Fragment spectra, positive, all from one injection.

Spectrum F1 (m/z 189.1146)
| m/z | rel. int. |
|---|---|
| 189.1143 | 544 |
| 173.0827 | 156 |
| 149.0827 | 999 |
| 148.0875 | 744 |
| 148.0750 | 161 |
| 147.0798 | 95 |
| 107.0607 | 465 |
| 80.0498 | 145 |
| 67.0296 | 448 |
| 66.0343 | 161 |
Best ion formula, uncertain: C10H13N4+. Observed at 6.6 min.
Assigned peaks: 189.1143: precursor; 173.0827: C9H9N4+; 149.0827: C7H9N4+; 148.0875: C8H10N3+; 148.0750: C7H8N4+•; 107.0607: C6H7N2+; 80.0498: C5H6N+; 67.0296: C3H3N2+; 66.0343: C4H4N+

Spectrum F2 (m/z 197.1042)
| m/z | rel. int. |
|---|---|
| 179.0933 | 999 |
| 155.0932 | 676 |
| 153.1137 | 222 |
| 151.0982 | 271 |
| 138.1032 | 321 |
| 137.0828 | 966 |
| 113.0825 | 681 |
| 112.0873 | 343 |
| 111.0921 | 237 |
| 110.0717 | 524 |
Likely formula C8H12N4O2 ([M+H]+, ion C8H13N4O2+). Observed at 7.0 min.
Assigned peaks: 179.0933: C8H11N4O+; 155.0932: C6H11N4O+; 153.1137: C7H13N4+; 151.0982: C7H11N4+; 138.1032: C7H12N3+; 137.0828: C6H9N4+; 113.0825: C4H9N4+; 112.0873: C5H10N3+; 111.0921: C6H11N2+; 110.0717: C5H8N3+

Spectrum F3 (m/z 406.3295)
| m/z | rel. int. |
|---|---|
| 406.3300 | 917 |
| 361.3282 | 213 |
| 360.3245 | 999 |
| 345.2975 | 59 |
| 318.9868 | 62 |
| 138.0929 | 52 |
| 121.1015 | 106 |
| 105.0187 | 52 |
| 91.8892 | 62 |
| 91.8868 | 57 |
Composition C23H45NNaO3+; not identified further. This scan alone may not settle the call. Observed at 7.0 min.
Assigned peaks: 406.3300: precursor; 360.3245: C22H43NNaO+; 121.1015: C9H13+
Possible structures for C23H45NO3 [M+Na]+ (probability): Serinolamide A, CCCCCCCCCCCCCC=CCCC(=O)N(C)C(CO)COC 18%; 11-(dodecanoylamino)undecanoic acid, CCCCCCCCCCCC(=O)NCCCCCCCCCCC(=O)O 4%; not listed 78%

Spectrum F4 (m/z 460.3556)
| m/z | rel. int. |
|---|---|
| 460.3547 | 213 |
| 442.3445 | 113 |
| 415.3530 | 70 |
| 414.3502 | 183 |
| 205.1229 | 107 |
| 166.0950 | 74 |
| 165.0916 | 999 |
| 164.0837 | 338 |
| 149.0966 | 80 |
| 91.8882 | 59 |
Best ion formula, uncertain: C27H46N3O3+. This scan alone may not settle the call. Observed at 7.0 min.
Assigned peaks: 460.3547: precursor; 442.3445: C27H44N3O2+; 414.3502: C26H44N3O+; 205.1229: C13H17O2+; 165.0916: C10H13O2+; 164.0837: C10H12O2+•; 149.0966: C10H13O+

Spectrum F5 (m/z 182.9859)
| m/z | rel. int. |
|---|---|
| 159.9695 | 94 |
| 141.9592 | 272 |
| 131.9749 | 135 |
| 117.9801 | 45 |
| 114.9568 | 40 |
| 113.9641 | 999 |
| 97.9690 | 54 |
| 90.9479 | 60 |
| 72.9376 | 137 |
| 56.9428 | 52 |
Likely inorganic or metal-containing ion. Observed at 6.5 min.

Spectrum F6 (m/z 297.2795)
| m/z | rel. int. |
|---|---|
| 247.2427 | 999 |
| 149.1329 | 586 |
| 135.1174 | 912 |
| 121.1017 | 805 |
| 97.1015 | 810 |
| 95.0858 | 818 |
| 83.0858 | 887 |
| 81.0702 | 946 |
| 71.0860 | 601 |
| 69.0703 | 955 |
A weak lead: FA 18:1 methyl ester, C19H36O2, [M+H]+. Observed at 6.7 min.
Assigned peaks: 247.2427: C18H31+; 149.1329: C11H17+; 135.1174: C10H15+; 121.1017: C9H13+; 97.1015: C7H13+; 95.0858: C7H11+; 83.0858: C6H11+; 81.0702: C6H9+; 71.0860: C5H11+; 69.0703: C5H9+

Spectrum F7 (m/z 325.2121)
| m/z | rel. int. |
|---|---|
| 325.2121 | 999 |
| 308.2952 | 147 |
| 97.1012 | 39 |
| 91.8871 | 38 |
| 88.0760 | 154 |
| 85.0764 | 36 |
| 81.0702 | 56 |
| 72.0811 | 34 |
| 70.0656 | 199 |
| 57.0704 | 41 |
Fragments with one fitting formula: 97.1012 C7H13+, 88.0760 C4H10NO+, 85.0764 C4H9N2+, 81.0702 C6H9+, 72.0811 C4H10N+, 70.0656 C4H8N+, 57.0704 C4H9+. Possible markers: 70.0656 (proline immonium). Formula: undetermined. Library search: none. Observed at 6.6 min.

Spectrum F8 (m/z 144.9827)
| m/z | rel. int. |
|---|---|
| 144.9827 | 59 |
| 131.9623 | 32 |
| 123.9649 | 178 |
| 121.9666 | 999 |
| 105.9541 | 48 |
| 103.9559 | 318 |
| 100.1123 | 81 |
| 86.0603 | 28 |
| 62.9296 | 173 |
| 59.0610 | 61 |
Likely inorganic or metal-containing ion. Observed at 6.9 min.

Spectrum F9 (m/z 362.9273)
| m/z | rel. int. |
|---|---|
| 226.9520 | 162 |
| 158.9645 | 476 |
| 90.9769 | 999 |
Likely salt cluster ion: C5H5O10Na6+. Observed at 6.9 min.

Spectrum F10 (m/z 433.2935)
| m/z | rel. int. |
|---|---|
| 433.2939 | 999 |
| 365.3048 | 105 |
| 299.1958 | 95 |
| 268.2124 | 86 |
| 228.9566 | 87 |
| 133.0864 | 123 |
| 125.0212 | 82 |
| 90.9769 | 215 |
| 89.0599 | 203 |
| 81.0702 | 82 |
Best ion formula, uncertain: C24H42NaO5+. Another ion of the same compound would help confirm this. Observed at 6.4 min.

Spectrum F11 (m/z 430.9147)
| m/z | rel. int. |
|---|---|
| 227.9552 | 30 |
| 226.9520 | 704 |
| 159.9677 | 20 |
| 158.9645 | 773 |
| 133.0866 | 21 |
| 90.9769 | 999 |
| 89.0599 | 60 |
Likely salt cluster ion: C6H6O12Na7+. Observed at 6.9 min.

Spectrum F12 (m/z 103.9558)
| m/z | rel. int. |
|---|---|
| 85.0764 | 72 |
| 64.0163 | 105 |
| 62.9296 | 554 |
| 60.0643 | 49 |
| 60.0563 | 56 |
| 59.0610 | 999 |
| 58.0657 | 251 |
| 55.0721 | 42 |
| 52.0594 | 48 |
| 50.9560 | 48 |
Formula: undetermined. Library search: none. Observed at 6.5 min.

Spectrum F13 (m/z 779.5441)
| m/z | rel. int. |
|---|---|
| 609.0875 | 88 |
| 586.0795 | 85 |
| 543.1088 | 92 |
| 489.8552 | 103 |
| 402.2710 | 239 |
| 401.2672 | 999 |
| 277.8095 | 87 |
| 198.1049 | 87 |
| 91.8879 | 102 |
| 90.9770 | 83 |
Best ion formula, uncertain: C46H76NaO8+. Another ion of the same compound would help confirm this. Observed at 6.5 min.
Assigned peaks: 401.2672: C23H38NaO4+

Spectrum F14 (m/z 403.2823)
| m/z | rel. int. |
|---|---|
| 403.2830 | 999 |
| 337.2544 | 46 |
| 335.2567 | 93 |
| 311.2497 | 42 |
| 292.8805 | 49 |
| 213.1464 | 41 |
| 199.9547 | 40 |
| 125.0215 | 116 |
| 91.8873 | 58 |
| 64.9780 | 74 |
Best ion formula, uncertain: C23H40NaO4+. This scan alone may not settle the call. Observed at 6.9 min.

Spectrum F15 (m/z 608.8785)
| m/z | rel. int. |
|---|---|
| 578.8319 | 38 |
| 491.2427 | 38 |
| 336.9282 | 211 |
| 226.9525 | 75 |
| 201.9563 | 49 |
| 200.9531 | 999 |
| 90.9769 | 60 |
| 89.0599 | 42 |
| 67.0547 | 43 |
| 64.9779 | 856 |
Likely inorganic or metal-containing ion. Observed at 6.8 min.

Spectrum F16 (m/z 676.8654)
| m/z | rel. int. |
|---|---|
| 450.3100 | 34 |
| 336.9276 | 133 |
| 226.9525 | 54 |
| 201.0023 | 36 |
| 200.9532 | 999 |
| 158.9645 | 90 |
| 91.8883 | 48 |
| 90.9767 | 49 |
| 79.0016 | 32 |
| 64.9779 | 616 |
Likely inorganic or metal-containing ion. Observed at 6.5 min.

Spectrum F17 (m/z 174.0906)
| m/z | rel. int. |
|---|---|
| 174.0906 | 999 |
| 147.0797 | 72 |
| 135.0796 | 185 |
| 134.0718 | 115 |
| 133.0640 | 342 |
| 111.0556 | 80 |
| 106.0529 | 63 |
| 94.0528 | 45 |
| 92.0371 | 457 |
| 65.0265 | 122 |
Mass differences fit HCN to 147.0797. Fragments with one fitting formula: 134.0718 C7H8N3+. Formula: undetermined. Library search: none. Observed at 7.1 min.

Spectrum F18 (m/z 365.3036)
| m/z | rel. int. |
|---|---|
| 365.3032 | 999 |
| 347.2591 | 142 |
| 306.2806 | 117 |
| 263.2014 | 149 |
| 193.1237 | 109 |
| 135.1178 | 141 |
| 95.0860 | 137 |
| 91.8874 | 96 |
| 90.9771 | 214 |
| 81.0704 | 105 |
Fragments with one fitting formula: 135.1178 C10H15+, 95.0860 C7H11+, 81.0704 C6H9+. Formula: undetermined. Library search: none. Observed at 6.4 min.

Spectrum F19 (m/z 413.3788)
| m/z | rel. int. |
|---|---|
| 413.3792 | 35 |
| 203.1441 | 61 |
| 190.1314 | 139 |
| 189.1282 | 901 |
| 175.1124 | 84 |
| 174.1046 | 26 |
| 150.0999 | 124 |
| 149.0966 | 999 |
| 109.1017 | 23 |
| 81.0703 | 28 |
[M+H-H2O]+ of C29H50O2; a weak lead is alpha-Tocopherol, Cc1c(C)c2c(c(C)c1O)CCC(C)(CCCC(C)CCCC(C)CCCC(C)C)O2 or something close to it. Likely class: Prenol lipids. Observed at 6.5 min.
Assigned peaks: 413.3792: precursor; 203.1441: C14H19O+; 189.1282: C13H17O+; 175.1124: C12H15O+; 149.0966: C10H13O+
Possible structures (probability): alpha-Tocopherol, Cc1c(C)c2c(c(C)c1O)CCC(C)(CCCC(C)CCCC(C)CCCC(C)C)O2 as [M+H-H2O]+ 61%; 2,5,7,8-tetramethyl-2-(4,8,12-trimethyltridecyl)chromene, Cc1cc(C)c2c(c1C)OC(C)(CCCC(C)CCCC(C)CCCC(C)C)C=C2 as [M+H]+ (in silico) 4%; 2-hexadecyl-2,5,7,8-tetramethyl-3,4-dihydrochromen-6-ol, CCCCCCCCCCCCCCCCC1(C)CCc2c(C)c(O)c(C)c(C)c2O1 as [M+H-H2O]+ 3%; Cc1cc(C)c2c(c1C)OC(C)(CCCC(C)CCCC(C)CCCC(C)C)C(O)C2 as [M+H-H2O]+ 3%; Cc1c(C)c2c(c(C)c1O)CC(C)(CCCC(C)CCCC(C)CCCC(C)C)OC2 as [M+H-H2O]+ 3%; not listed 26%

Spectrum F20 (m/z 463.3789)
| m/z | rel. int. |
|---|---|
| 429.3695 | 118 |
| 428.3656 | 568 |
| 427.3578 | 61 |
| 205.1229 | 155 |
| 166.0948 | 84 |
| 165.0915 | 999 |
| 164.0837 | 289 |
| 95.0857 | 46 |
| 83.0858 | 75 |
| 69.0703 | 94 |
Best ion formula, uncertain: C29H51O4+. Another ion of the same compound would help confirm this. Observed at 6.8 min.
Assigned peaks: 428.3656: C29H48O2+•; 427.3578: C29H47O2+; 205.1229: C13H17O2+; 165.0915: C10H13O2+; 164.0837: C10H12O2+•; 95.0857: C7H11+; 83.0858: C6H11+; 69.0703: C5H9+

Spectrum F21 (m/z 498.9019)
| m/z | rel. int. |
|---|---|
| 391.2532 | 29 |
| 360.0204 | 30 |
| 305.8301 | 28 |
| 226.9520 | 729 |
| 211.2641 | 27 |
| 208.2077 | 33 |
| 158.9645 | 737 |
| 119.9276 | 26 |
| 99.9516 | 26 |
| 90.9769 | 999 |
Likely salt cluster ion: C7H3O10F6Na6+. Observed at 7.0 min.

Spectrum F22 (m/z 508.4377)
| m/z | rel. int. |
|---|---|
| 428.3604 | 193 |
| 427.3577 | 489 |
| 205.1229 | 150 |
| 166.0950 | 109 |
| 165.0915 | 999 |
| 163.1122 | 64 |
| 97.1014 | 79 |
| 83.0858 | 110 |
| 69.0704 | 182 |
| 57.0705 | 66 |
Best ion formula, uncertain: C31H58NO4+. Observed at 6.8 min.
Assigned peaks: 427.3577: C29H47O2+; 205.1229: C13H17O2+; 165.0915: C10H13O2+; 163.1122: C11H15O+; 97.1014: C7H13+; 83.0858: C6H11+; 69.0704: C5H9+; 57.0705: C4H9+

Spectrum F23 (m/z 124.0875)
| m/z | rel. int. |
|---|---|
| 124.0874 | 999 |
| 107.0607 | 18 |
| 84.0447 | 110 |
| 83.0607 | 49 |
Composition C6H10N3+; not identified further. Observed at 6.5 min.

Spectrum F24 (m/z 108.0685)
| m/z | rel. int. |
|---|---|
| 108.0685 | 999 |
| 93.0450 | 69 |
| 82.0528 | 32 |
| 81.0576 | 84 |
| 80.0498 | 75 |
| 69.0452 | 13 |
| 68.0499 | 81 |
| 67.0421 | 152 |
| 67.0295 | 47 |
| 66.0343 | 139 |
Mass differences fit HCN to 81.0576. Fragments with one fitting formula: 93.0450 C5H5N2+, 80.0498 C5H6N+, 69.0452 C3H5N2+, 68.0499 C4H6N+, 67.0295 C3H3N2+, 66.0343 C4H4N+. Formula: undetermined. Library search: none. Observed at 6.9 min.

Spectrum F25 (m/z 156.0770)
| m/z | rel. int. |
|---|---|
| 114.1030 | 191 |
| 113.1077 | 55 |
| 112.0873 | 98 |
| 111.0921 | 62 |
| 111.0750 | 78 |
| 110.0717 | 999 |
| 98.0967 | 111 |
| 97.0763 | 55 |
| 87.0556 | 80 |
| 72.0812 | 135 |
Tentatively histidine, NC(Cc1c[nH]cn1)C(=O)O (C6H9N3O2, [M+H]+). Observed at 6.8 min.
Assigned peaks: 112.0873: C5H10N3+; 110.0717: C5H8N3+; 97.0763: C5H9N2+; 87.0556: C3H7N2O+; 72.0812: C4H10N+
Possible structures for C6H9N3O2 [M+H]+ (probability): histidine, NC(Cc1c[nH]cn1)C(=O)O 62%; not listed 38%

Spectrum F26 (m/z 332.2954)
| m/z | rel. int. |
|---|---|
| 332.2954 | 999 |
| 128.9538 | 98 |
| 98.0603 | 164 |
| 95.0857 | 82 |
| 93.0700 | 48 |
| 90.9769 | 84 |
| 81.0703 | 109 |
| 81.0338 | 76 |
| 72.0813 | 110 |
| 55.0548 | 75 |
A weak lead: FA 18:3 amide of pyrrolidine, C22H37NO, [M+H]+. Observed at 7.1 min.
Assigned peaks: 332.2954: precursor; 98.0603: C5H8NO+; 95.0857: C7H11+; 93.0700: C7H9+; 81.0703: C6H9+; 81.0338: C5H5O+; 72.0813: C4H10N+; 55.0548: C4H7+

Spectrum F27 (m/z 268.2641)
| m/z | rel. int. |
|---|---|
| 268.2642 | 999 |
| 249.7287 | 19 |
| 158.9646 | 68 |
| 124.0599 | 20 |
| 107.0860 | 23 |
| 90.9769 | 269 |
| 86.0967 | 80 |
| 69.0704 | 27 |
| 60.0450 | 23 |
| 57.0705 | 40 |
Fragments with one fitting formula: 86.0967 C5H12N+, 69.0704 C5H9+, 60.0450 C2H6NO+, 57.0705 C4H9+. Possible markers: 86.0967 (leucine or isoleucine immonium). Formula: undetermined. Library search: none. Observed at 6.5 min.

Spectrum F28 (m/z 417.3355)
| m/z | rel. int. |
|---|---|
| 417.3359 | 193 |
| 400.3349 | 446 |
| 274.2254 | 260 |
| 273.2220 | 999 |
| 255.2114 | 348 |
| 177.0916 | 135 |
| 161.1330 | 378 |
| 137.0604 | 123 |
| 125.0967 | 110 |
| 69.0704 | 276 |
Likely Tigogenin, CC1CCC2(OC1)OC1CC3C4CCC5CC(O)CCC5(C)C4CCC3(C)C1C2C or a close isomer (C27H44O3, [M+H]+). Likely class: Prenol lipids. Observed at 6.9 min.
Assigned peaks: 417.3359: precursor; 400.3349: C27H44O2+•; 273.2220: C19H29O+; 255.2114: C19H27+; 177.0916: C11H13O2+; 161.1330: C12H17+; 137.0604: C8H9O2+; 125.0967: C8H13O+; 69.0704: C5H9+
Possible structures for C27H44O3 [M+H]+ (probability): CC1CCC2(OC1)OC1CC3C4CCC5CCC(O)CC5(C)C4CCC3(C)C1C2C 8%; Tigogenin, CC1CCC2(OC1)OC1CC3C4CCC5CC(O)CCC5(C)C4CCC3(C)C1C2C 7%; not listed 85%

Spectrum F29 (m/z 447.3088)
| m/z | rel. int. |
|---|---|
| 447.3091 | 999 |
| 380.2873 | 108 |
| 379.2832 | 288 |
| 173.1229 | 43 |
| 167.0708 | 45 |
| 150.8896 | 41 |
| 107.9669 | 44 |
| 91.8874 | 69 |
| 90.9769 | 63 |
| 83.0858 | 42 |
Composition C25H44NaO5+; not identified further. Another ion of the same compound would help confirm this. Observed at 7.0 min.

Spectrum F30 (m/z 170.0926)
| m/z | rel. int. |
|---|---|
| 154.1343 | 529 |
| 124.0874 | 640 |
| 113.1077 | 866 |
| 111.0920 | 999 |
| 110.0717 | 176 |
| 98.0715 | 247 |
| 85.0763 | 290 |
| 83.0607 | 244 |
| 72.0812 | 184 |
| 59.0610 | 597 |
Likely formula C7H11N3O2 ([M+H]+, ion C7H12N3O2+). Observed at 7.1 min.
Assigned peaks: 124.0874: C6H10N3+; 111.0920: C6H11N2+; 110.0717: C5H8N3+; 98.0715: C4H8N3+; 85.0763: C4H9N2+; 83.0607: C4H7N2+; 72.0812: C4H10N+; 59.0610: C2H7N2+
Possible structures (probability): 1-Methyl-L-histidine, Cn1cnc(CC(N)C(=O)O)c1 as [M+H]+ 6%; 3-methylhistidine, C[n+]1c[nH]cc1CC(N)C(=O)O as [M+H]+ 6%; 2-(1H-imidazol-5-ylmethylamino)propanoic acid, CC(NCc1cnc[nH]1)C(=O)O as [M+H]+ 4%; not listed 84%

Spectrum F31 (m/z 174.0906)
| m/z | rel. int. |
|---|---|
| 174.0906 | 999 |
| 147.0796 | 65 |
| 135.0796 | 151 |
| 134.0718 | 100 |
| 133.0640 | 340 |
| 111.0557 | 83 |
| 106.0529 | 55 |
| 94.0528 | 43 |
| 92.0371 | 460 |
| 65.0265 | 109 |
Mass differences fit HCN to 147.0796. Fragments with one fitting formula: 134.0718 C7H8N3+. Formula: undetermined. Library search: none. Observed at 6.7 min.

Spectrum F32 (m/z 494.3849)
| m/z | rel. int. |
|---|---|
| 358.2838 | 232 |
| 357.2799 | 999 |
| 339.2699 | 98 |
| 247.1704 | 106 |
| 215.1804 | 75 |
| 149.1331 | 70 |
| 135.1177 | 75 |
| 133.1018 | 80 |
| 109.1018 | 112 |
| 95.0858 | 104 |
Best ion formula, uncertain: C29H52NO5+. Much of the strong signal is not assigned to this ion. Observed at 6.4 min.

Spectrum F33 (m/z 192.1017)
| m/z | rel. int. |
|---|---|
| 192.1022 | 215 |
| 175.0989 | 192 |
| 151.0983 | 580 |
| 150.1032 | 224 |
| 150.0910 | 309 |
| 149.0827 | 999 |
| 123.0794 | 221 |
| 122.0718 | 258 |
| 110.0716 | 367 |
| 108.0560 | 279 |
Mass differences fit C2H2O to 150.0910. Fragments with one fitting formula: 151.0983 C7H11N4+, 150.1032 C8H12N3+, 149.0827 C7H9N4+, 122.0718 C6H8N3+. Formula: undetermined. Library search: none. Observed at 6.6 min.

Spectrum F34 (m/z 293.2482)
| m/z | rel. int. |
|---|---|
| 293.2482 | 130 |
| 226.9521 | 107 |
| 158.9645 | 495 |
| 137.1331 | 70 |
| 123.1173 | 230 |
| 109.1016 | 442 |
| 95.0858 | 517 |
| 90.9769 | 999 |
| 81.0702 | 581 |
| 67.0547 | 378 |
Composition C19H33O2+; not identified further. Observed at 7.1 min.
Assigned peaks: 293.2482: precursor; 137.1331: C10H17+; 123.1173: C9H15+; 109.1016: C8H13+; 95.0858: C7H11+; 81.0702: C6H9+; 67.0547: C5H7+

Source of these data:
Source: Homo sapiens
MS platform: Q Exactive
Study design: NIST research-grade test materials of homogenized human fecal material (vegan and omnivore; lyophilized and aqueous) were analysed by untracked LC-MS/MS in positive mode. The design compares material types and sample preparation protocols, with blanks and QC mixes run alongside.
Extract: methanol-water (1:1)
Method: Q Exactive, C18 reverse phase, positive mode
Treatment: vegan diet
Material form: aqueous
Material: feces
Data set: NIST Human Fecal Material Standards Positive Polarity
